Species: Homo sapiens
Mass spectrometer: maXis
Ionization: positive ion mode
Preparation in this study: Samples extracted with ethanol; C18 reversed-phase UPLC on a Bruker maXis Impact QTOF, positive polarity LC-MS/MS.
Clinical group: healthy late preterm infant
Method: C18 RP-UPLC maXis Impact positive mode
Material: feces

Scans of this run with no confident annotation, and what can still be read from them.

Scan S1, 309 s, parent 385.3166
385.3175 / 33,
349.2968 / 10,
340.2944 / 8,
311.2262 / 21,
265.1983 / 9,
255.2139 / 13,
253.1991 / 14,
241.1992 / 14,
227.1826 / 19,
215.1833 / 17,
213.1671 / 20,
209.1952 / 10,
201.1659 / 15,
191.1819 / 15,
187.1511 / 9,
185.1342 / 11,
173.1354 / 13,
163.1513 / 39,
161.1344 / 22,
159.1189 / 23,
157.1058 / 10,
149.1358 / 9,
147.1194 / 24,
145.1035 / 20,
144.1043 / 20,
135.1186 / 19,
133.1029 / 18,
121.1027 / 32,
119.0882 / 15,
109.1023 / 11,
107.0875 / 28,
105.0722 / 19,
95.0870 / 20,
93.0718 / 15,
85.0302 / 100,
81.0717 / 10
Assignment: Mass differences fit 2 H2O to 349.2968. Low-mass fragments fit 135.1186 C10H15+, 121.1027 C9H13+, 95.0870 C7H11+. No confident formula. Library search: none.

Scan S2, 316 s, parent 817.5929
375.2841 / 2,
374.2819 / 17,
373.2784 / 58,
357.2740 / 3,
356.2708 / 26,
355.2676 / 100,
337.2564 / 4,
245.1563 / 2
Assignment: The ion is C48H81O10+. Much of the strong signal is not assigned to this ion.

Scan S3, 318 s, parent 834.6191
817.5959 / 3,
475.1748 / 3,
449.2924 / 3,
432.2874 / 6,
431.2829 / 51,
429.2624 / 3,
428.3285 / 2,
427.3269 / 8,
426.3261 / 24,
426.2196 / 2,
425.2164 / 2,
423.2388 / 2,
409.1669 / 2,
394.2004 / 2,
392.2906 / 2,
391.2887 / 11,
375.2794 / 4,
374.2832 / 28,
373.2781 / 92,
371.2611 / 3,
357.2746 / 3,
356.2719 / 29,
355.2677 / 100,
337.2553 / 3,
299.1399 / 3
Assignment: The ion is C48H84NO10+. Class: Steroids and steroid derivatives.

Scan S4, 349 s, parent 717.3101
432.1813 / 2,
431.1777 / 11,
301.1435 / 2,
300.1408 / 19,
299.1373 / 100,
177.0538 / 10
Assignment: [M+H]+ of C38H44N4O10; a weak lead is C=CC1=C(C)C(=Cc2[nH]c(Cc3[nH]c(C=C4NC(=O)C(C)=C4C=C)c(C)c3CCC(=O)O)c(CCC(=O)OC3OCC(O)C(O)C3O)c2C)NC1=O or something close to it.
Ranked candidates for C38H44N4O10 [M+H]+: C=CC1=C(C)C(=Cc2[nH]c(Cc3[nH]c(C=C4NC(=O)C(C)=C4C=C)c(C)c3CCC(=O)O)c(CCC(=O)OC3OCC(O)C(O)C3O)c2C)NC1=O: 0.55; none of these: 0.45

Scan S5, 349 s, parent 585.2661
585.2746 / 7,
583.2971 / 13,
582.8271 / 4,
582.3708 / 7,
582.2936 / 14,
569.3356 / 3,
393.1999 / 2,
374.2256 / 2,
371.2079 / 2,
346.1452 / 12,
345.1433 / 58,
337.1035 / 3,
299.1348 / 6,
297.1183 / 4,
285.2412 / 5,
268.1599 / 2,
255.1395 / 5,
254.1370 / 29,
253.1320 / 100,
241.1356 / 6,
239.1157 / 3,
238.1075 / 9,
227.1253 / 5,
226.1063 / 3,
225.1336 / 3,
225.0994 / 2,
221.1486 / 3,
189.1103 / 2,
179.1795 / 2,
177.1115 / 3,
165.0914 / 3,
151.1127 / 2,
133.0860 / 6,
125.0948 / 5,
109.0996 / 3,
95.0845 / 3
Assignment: [M+H]+ of C33H36N4O6; a weak lead is C=CC1=C(C)C(=O)NC1=Cc1[nH]c(Cc2[nH]c(C=C3NC(=O)C(C)=C3CCC(=O)O)c(CCC(=O)O)c2C)c(C)c1C=C or something close to it. Class: Tetrapyrroles and derivatives.
Ranked candidates for C33H36N4O6 [M+H]+: C=CC1=C(C)C(=Cc2[nH]c(Cc3[nH]c(C=C4NC(=O)C(C)=C4CCC(=O)O)c(CCC(=O)O)c3C)c(C)c2C=C)NC1=O: 0.08; C=CC1=C(C)C(=O)NC1=Cc1[nH]c(Cc2[nH]c(C=C3NC(=O)C(C)=C3CCC(=O)O)c(CCC(=O)O)c2C)c(C)c1C=C: 0.06; C=CC1=C(C)C(=O)NC1=Cc1[nH]c(Cc2[nH]c(C=C3NC(=O)C(C)=C3CCC(=O)O)c(CCC(=O)O)c2C)c(C=C)c1C: 0.06; none of these: 0.80

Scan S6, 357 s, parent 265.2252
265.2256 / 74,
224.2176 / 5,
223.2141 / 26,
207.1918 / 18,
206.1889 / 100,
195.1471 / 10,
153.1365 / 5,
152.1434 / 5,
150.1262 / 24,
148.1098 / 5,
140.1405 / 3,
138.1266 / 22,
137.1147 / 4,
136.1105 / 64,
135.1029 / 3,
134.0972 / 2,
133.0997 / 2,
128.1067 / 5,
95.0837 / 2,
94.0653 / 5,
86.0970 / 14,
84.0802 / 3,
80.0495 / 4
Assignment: Mass differences fit C2H2O to 223.2141. Fragment formulas: 206.1889 C14H24N+, 150.1262 C10H16N+, 138.1266 C9H16N+. Best ion formula, uncertain: C16H29N2O+.

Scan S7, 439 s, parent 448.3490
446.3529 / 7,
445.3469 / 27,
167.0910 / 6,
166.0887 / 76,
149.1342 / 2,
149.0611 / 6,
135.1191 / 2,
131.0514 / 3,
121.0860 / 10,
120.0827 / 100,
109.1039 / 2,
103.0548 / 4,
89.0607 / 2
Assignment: Candidate ion formulas, none certain: C24H50NO4S+ 0.11. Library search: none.

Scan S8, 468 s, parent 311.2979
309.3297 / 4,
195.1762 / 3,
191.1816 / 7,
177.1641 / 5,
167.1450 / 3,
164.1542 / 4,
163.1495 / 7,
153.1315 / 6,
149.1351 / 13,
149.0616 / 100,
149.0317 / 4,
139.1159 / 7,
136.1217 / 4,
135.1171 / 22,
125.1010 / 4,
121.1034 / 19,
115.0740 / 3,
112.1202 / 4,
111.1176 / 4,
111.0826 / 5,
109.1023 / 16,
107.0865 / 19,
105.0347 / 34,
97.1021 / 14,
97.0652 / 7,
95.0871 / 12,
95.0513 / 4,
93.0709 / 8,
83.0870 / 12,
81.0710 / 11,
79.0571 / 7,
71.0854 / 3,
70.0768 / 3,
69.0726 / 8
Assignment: Low-mass fragments fit 109.1023 C8H13+, 107.0865 C8H11+, 97.1021 C7H13+. No confident formula. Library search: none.
